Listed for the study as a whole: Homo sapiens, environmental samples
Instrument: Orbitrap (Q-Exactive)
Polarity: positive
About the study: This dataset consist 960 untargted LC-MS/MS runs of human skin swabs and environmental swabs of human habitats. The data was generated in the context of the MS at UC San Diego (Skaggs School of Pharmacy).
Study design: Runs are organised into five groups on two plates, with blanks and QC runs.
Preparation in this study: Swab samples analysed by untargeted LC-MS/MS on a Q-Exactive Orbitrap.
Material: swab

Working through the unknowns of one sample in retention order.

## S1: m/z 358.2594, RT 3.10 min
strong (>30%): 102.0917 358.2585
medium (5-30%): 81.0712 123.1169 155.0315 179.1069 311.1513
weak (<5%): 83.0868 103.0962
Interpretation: Best ion formula, uncertain: C19H36NO5+. This scan alone may not settle the call. Estimated probability 0.79.
Peak formulas, by exact mass: 358.2585 C19H36NO5+ precursor | 179.1069 C11H15O2+ | 83.0868 C6H11+

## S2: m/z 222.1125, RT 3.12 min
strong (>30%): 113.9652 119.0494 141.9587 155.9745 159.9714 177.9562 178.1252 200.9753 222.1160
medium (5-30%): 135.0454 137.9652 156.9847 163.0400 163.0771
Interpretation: Neutral losses: C3H9N to 163.0400. No formula scored well. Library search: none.

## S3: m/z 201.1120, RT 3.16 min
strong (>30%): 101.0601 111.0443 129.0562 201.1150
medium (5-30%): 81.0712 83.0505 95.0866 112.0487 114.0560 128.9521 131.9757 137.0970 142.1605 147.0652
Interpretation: Possibly a dimer of the ion at 101.0601. Small ions: 137.0970 C9H13O+, 101.0601 C5H9O2+, 95.0866 C7H11+. No formula scored well. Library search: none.

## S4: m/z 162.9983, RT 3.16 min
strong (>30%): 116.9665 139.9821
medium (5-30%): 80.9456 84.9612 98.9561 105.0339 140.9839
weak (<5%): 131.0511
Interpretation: Reads as inorganic or metal-containing ion. Estimated probability 0.80.

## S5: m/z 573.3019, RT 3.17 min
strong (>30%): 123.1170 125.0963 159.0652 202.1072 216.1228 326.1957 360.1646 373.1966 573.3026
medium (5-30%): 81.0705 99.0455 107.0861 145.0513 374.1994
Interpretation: Small ions: 145.0513 C7H5N4+, 107.0861 C8H11+, 81.0705 C6H9+. No formula scored well. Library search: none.

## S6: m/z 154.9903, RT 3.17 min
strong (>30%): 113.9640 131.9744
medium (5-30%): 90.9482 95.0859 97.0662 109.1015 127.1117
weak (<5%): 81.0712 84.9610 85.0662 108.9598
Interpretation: Reads as iron adduct ion (FeC4H7N2O+). Estimated probability 0.92.

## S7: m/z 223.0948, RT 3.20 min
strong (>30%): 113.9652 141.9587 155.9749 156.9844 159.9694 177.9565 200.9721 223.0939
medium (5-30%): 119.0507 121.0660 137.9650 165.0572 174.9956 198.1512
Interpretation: C10H16NaO4+; most likely C10H16O4 as [M+Na]+. No structure assigned. Some main peaks are unassigned, so the spectrum may be mixed.

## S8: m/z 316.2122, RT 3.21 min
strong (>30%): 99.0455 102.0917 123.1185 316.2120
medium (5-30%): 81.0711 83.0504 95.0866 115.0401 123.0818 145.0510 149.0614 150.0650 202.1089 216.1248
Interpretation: Composition C16H30NO5+; not identified further. This scan alone may not settle the call. Estimated probability 0.92.
Peak formulas, by exact mass: 316.2120 C16H30NO5+ precursor | 216.1248 C10H18NO4+ | 202.1089 C9H16NO4+ | 145.0510 C6H9O4+ | 123.0818 C8H11O+ | 115.0401 C5H7O3+ | 102.0917 C5H12NO+ | 95.0866 C7H11+ | 83.0504 C5H7O+ | 81.0711 C6H9+

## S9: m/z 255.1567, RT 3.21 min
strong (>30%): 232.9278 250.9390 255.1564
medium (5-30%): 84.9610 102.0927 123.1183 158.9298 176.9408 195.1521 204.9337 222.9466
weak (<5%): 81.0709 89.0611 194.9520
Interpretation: Reads as inorganic or metal-containing ion. Estimated probability 0.80.

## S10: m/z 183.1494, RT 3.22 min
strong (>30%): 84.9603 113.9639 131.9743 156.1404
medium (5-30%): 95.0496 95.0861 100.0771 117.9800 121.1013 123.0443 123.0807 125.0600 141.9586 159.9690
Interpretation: Best ion formula, uncertain: C10H19N2O+. This scan alone may not settle the call. Some main peaks are unassigned, so the spectrum may be mixed.

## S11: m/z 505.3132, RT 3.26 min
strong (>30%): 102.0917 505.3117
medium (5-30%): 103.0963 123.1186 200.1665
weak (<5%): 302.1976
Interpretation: Small ions: 102.0917 C5H12NO+. Candidate ion formulas, none certain: C24H45N2O9+ (score 0.08, explains 54%). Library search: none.

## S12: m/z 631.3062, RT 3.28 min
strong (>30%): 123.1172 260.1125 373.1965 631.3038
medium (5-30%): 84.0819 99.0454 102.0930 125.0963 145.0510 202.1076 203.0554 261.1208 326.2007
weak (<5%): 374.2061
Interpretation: Small ions: 84.0819 C5H10N+. No formula scored well. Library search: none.

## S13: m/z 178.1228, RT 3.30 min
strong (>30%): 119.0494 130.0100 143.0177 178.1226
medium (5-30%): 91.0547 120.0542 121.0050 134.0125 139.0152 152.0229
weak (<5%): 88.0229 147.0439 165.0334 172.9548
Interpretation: Best ion formula, uncertain: C11H16NO+.

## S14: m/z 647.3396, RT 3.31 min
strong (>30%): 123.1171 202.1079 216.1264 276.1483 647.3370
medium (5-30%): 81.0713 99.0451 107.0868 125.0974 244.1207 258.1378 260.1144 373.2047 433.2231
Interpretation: Small ions: 99.0451 C5H7O2+. No formula scored well. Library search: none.

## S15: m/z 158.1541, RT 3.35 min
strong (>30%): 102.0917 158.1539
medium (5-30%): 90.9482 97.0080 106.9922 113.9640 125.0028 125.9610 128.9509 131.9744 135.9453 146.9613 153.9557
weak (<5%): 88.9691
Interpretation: Best ion formula, uncertain: C9H20NO+.

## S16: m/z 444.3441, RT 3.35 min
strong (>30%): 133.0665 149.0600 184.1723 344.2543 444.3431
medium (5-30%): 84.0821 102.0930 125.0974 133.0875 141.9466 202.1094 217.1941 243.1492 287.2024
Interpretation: Small ions: 125.0974 C8H13O+. No formula scored well. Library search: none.

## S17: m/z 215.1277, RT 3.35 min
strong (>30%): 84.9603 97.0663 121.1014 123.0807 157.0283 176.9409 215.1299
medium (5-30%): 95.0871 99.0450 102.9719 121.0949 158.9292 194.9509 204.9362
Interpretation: Composition C11H19O4+; not identified further. This scan alone may not settle the call. Some main peaks are unassigned, so the spectrum may be mixed.

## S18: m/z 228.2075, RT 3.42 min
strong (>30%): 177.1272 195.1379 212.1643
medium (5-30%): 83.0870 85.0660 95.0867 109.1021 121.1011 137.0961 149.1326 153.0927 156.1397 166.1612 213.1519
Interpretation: Best ion formula, uncertain: C12H26N3O+. This spectrum alone may not be enough to confirm it. Some main peaks are unassigned, so the spectrum may be mixed.

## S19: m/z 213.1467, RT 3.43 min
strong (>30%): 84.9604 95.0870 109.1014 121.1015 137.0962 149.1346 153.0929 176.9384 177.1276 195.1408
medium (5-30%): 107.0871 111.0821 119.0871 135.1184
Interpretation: No formula scored well. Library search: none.

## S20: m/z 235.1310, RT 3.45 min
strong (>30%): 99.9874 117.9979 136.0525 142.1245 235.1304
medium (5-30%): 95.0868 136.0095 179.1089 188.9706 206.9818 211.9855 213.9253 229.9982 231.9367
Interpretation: No formula scored well. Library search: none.

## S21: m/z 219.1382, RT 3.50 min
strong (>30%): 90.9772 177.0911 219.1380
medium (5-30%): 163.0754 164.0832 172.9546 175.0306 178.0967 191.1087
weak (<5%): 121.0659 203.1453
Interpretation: C14H19O2+; most likely C14H18O2 as [M+H]+. No structure assigned. Estimated probability 0.71.
Peak formulas, by exact mass: 219.1380 C14H19O2+ precursor | 177.0911 C11H13O2+ loss of C3H6 | 164.0832 C10H12O2+• | 163.0754 C10H11O2+ loss of C4H8 | 121.0659 C8H9O+ loss of C6H10O
Possible structures for C14H18O2 [M+H]+ (probability): 2,2,7,7-tetramethyl-3,6-dihydrofuro[3,2-g][1]benzofuran, CC1(C)Cc2ccc3c(c2O1)OC(C)(C)C3, p=22% | 2,2-dimethyl-7-(2-methylprop-2-enoxy)-3H-1-benzofuran, C=C(C)COc1cccc2c1OC(C)(C)C2, p=16% | 3,8-dimethyl-2,3,4,7,8,9-hexahydropyrano[2,3-g]chromene, CC1COc2cc3c(cc2C1)OCC(C)C3, p=6% | something else, p=56%

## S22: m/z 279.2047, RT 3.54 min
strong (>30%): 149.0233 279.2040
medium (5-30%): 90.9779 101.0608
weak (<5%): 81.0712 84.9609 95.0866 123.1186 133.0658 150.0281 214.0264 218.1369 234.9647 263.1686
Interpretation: Composition C14H28N2NaO2+; not identified further. This ion alone may not settle the call.

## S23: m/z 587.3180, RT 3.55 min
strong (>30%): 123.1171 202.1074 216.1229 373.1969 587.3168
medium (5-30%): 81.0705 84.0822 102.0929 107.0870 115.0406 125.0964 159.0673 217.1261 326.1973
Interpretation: Small ions: 81.0705 C6H9+. No formula scored well. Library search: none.

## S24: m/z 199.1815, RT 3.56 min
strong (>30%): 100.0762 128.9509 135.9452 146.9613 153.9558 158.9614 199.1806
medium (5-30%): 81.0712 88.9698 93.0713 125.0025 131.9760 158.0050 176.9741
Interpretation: Best ion formula, uncertain: C11H23N2O+. This spectrum alone may not be enough to confirm it. Some main peaks are unassigned, so the spectrum may be mixed.

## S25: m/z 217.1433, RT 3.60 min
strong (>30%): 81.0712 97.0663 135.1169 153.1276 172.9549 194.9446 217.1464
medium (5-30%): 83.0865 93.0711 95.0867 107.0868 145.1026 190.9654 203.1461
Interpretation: [M+H]+ of C11H20O4, probably Undecanedioic acid, O=C(O)CCCCCCCCCC(=O)O. Estimated probability 0.84.
Peak formulas, by exact mass: 217.1464 C11H21O4+ precursor | 153.1276 C10H17O+ loss of CH2O2 + H2O | 145.1026 C11H13+ loss of H8O4 | 135.1169 C10H15+ loss of CH6O4 | 107.0868 C8H11+ | 95.0867 C7H11+ | 93.0711 C7H9+ | 83.0865 C6H11+
Possible structures for C11H20O4 [M+H]+ (probability): Undecanedioic acid, O=C(O)CCCCCCCCCC(=O)O, p=84% | something else, p=16%

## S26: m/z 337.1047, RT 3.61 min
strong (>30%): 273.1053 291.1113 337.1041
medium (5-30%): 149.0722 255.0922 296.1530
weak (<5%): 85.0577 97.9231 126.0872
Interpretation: Best ion formula, uncertain: C16H13N6O3+. This scan alone may not settle the call.

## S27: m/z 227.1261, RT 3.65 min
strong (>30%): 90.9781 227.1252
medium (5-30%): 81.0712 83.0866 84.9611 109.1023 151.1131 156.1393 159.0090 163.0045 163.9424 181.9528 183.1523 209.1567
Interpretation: Best ion formula, uncertain: C10H20NaO4+. This scan alone may not settle the call.

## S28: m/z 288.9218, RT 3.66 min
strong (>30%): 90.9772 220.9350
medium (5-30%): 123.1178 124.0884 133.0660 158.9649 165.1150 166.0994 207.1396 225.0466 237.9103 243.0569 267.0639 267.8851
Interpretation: Reads as inorganic or metal-containing ion. Estimated probability 0.80.

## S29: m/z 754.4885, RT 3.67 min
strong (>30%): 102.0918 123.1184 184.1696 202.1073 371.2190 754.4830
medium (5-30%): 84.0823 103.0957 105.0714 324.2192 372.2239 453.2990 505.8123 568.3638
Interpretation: Small ions: 102.0918 C5H12NO+. Candidate ion formulas, none certain: C37H73NO12P+ (score 0.10, explains 66%). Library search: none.
